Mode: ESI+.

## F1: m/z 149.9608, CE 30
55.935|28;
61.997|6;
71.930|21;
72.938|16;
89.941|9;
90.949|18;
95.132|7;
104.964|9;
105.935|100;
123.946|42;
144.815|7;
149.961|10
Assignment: Reads as inorganic or metal-containing ion. (p = 0.80). Eluted at 3.0 min.

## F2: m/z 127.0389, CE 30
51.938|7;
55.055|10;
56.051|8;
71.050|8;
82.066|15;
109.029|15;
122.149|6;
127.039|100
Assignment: Ion formula C6H7O3+; adduct and structure open. Eluted at 3.0 min.

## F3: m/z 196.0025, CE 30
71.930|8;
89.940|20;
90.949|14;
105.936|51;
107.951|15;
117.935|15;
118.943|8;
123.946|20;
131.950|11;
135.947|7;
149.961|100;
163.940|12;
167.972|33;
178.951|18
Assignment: Reads as inorganic or metal-containing ion. (p = 0.80). Eluted at 3.0 min.

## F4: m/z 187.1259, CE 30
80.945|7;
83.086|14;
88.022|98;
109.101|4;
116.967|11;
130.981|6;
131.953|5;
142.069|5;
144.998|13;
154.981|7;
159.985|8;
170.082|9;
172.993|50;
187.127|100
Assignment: Likely formula C9H18N2S ([M+H]+, ion C9H19N2S+). (p = 0.74). Eluted at 3.0 min.
Peak formulas, by exact mass: m/z 83.086 C6H11+; m/z 88.022 C3H6NS+; m/z 109.101 C8H13+; m/z 142.069 C7H12NS+; m/z 187.127 C9H19N2S+ (precursor)
Possible structures for C9H18N2S [M+H]+ (probability): 3-cyclohexyl-1,1-dimethylthiourea, CN(C)C(=S)NC1CCCCC1 0.35; something else 0.65

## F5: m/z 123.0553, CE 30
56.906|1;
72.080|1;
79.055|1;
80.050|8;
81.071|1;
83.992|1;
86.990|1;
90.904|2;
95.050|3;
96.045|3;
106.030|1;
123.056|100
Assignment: Likely Nicotinamide, NC(=O)c1cccnc1 or a close isomer (C6H6N2O, [M+H]+). Class: Pyridines and derivatives. (p = 0.72). Eluted at 3.1 min.
Peak formulas, by exact mass: m/z 80.050 C5H6N+; m/z 96.045 C5H6NO+; m/z 106.030 C6H4NO+; m/z 123.056 C6H7N2O+ (precursor)
Possible structures for C6H6N2O [M+H]+ (probability): Nicotinamide, NC(=O)c1cccnc1 0.44; Isonicotinamide, NC(=O)c1ccncc1 0.05; something else 0.51

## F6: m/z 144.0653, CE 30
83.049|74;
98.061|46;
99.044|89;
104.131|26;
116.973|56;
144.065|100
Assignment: Likely formula C6H9NO3 ([M+H]+, ion C6H10NO3+). (p = 0.73). Eluted at 3.1 min.
Peak formulas, by exact mass: m/z 83.049 C5H7O+; m/z 98.061 C5H8NO+; m/z 99.044 C5H7O2+; m/z 144.065 C6H10NO3+ (precursor)
Possible structures for C6H9NO3 [M+H]+ (probability): (2-methyl-5-oxopyrrolidin-1-yl) formate, CC1CCC(=O)N1OC=O 0.08; 5-hydroxy-2-methyl-4-oxopent-2-enamide, CC(=CC(=O)CO)C(N)=O 0.04; something else 0.88

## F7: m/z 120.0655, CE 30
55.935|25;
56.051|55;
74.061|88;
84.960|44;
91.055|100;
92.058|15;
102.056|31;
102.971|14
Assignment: Likely threonine, CC(O)C(N)C(=O)O (C4H9NO3, [M+H]+). Eluted at 3.1 min.

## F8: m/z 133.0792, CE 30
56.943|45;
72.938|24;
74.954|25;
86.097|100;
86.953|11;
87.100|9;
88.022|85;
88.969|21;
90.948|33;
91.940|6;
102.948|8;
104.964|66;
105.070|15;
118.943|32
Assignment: Best ion formula, uncertain: C5H13N2S+. Some main peaks are unassigned, so the spectrum may be mixed. Eluted at 3.1 min.

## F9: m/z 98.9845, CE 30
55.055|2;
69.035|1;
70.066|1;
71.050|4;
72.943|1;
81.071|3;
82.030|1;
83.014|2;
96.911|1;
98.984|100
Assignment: Formula: undetermined. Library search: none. Eluted at 3.1 min.

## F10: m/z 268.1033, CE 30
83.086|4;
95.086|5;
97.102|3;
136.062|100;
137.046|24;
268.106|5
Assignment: Likely Adenosine, Nc1ncnc2c1ncn2C1OC(CO)C(O)C1O or a close isomer (C10H13N5O4, [M+H]+). Class: Purine nucleosides. (p = 0.78). Eluted at 3.1 min.
Peak formulas, by exact mass: m/z 83.086 C6H11+; m/z 95.086 C7H11+; m/z 136.062 C5H6N5+; m/z 137.046 C5H5N4O+; m/z 268.106 C10H14N5O4+ (precursor)
Possible structures for C10H13N5O4 [M+H]+ (probability): Adenosine, Nc1ncnc2c1ncn2C1OC(CO)C(O)C1O 0.39; something else 0.61

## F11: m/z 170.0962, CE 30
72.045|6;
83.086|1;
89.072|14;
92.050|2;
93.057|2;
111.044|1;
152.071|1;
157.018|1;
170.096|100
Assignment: Ion formula C12H12N+; adduct and structure open. Eluted at 3.1 min.

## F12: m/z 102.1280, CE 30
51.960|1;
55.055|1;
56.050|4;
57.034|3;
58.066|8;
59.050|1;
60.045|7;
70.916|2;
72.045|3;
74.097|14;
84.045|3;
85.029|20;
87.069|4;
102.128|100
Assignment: Likely formula C6H15N ([M+H]+, ion C6H16N+). Eluted at 3.1 min.

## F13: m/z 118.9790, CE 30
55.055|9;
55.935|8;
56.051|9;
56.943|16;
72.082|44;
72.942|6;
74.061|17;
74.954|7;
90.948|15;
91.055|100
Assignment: Reads as inorganic or metal-containing ion. A better scan would help confirm this. (p = 0.78). Eluted at 3.1 min.

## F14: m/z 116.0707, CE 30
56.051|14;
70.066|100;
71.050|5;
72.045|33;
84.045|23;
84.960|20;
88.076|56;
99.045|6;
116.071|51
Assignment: Likely formula C5H9NO2 ([M+H]+, ion C5H10NO2+). (p = 0.77). Eluted at 3.1 min.
Peak formulas, by exact mass: m/z 56.051 C3H6N+; m/z 70.066 C4H8N+; m/z 71.050 C4H7O+; m/z 72.045 C3H6NO+; m/z 84.045 C4H6NO+; m/z 88.076 C4H10NO+; m/z 99.045 C5H7O2+; m/z 116.071 C5H10NO2+ (precursor)

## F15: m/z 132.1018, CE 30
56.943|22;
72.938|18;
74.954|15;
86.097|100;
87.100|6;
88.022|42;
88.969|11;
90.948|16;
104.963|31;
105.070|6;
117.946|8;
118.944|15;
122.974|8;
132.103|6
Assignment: Ion formula C6H14NO2+; adduct and structure open. Some main peaks are unassigned, so the spectrum may be mixed. Eluted at 3.1 min.

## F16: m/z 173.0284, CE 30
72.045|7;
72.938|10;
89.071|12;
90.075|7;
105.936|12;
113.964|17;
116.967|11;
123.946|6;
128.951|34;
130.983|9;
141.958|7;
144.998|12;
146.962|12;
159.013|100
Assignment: Reads as inorganic or metal-containing ion. (p = 0.80). Eluted at 3.1 min.

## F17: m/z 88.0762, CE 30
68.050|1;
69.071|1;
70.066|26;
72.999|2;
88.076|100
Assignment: Ion formula C4H10NO+; adduct and structure open. (p = 0.92). Eluted at 3.1 min.
Peak formulas, by exact mass: m/z 70.066 C4H8N+; m/z 88.076 C4H10NO+ (precursor)
Possible structures (probability): Diethanolamine, OCCNCCO as [M+H-H2O]+ 0.28; 1,2-dimethylaziridin-2-ol, CN1CC1(C)O as [M+H]+ 0.05; 2-(1-Aziridinyl)ethanol, OCCN1CC1 as [M+H]+ 0.04; something else 0.63

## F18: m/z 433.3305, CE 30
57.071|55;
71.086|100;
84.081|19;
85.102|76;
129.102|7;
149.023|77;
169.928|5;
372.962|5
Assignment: Small ions: 129.102 C6H13N2O+, 85.102 C6H13+, 84.081 C5H10N+, 71.086 C5H11+. Formula: undetermined. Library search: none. Eluted at 3.1 min.

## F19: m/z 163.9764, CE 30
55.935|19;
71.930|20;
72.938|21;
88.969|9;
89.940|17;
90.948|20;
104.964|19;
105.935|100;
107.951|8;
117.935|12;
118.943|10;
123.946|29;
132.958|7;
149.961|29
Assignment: Reads as inorganic or metal-containing ion. (p = 0.80). Eluted at 3.2 min.

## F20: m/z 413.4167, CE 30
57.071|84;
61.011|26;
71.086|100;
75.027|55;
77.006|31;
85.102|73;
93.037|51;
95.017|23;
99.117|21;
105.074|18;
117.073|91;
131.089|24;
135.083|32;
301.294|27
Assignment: Small ions: 99.117 C7H15+, 85.102 C6H13+, 71.086 C5H11+. Formula: undetermined. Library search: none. Eluted at 3.2 min.

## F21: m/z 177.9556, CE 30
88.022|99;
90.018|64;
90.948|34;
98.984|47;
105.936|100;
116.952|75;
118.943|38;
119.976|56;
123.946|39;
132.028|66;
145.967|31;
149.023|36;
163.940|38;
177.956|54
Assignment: Reads as inorganic or metal-containing ion. (p = 0.80). Eluted at 3.2 min.

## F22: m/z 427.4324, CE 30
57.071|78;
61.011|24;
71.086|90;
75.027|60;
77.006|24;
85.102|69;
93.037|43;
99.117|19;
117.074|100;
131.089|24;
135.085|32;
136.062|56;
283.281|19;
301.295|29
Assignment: Small ions: 136.062 C5H6N5+, 99.117 C7H15+, 85.102 C6H13+, 71.086 C5H11+. Formula: undetermined. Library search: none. Eluted at 3.2 min.

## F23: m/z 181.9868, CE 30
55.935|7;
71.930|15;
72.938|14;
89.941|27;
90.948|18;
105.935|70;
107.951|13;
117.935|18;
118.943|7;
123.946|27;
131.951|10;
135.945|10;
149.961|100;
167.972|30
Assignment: Reads as inorganic or metal-containing ion. (p = 0.80). Eluted at 3.2 min.

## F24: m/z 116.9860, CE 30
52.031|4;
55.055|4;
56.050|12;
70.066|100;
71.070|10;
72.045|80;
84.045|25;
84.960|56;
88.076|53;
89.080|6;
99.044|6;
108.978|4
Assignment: Mass differences fit CH4O to 84.960. Formula: undetermined. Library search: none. Eluted at 3.2 min.

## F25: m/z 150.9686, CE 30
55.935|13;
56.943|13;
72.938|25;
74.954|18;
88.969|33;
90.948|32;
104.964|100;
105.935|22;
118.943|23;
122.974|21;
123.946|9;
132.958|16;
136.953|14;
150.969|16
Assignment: Reads as inorganic or metal-containing ion. (p = 0.80). Eluted at 3.2 min.

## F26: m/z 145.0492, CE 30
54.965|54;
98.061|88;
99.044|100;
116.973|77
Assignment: Ion formula C6H9O4+; adduct and structure open. May be an in-source fragment. Some main peaks are unassigned, so the spectrum may be mixed. Eluted at 3.2 min.

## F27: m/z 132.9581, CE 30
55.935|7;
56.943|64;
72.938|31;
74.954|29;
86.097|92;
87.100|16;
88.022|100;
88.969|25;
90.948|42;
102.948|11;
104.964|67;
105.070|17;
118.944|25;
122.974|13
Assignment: Reads as inorganic or metal-containing ion. (p = 0.80) The spectrum may be mixed. Eluted at 3.2 min.

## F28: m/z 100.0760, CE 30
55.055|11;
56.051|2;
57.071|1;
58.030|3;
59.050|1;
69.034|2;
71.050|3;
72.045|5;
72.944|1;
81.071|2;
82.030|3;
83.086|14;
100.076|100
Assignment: Best ion formula, uncertain: C5H10NO+. (p = 0.85). Eluted at 3.2 min.
Peak formulas, by exact mass: m/z 55.055 C4H7+; m/z 56.051 C3H6N+; m/z 57.071 C4H9+; m/z 58.030 C2H4NO+; m/z 59.050 C3H7O+; m/z 69.034 C4H5O+; m/z 71.050 C4H7O+; m/z 72.045 C3H6NO+; m/z 100.076 C5H10NO+ (precursor)

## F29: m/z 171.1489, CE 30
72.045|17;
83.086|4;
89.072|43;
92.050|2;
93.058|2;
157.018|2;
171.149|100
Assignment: Tentatively 3-Cyclohexyl-1,1-dimethylurea, CN(C)C(=O)NC1CCCCC1 (C9H18N2O, [M+H]+). (p = 0.66). Eluted at 3.2 min.
Peak formulas, by exact mass: m/z 72.045 C3H6NO+; m/z 83.086 C6H11+; m/z 89.072 C3H9N2O+; m/z 92.050 C6H6N+; m/z 171.149 C9H19N2O+ (precursor)
Possible structures for C9H18N2O [M+H]+ (probability): 3-Cyclohexyl-1,1-dimethylurea, CN(C)C(=O)NC1CCCCC1 0.66; something else 0.34

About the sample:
Source: Homo sapiens
Mass spectrometer: Agilent 6545 QTOF
Preparation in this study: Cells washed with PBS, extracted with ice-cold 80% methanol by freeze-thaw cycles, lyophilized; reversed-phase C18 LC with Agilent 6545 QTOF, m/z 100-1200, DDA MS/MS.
Strain: MDA-MB-231
Material: breast cancer cells
Genotype: control (empty vector)
Extract: 80% methanol
Sample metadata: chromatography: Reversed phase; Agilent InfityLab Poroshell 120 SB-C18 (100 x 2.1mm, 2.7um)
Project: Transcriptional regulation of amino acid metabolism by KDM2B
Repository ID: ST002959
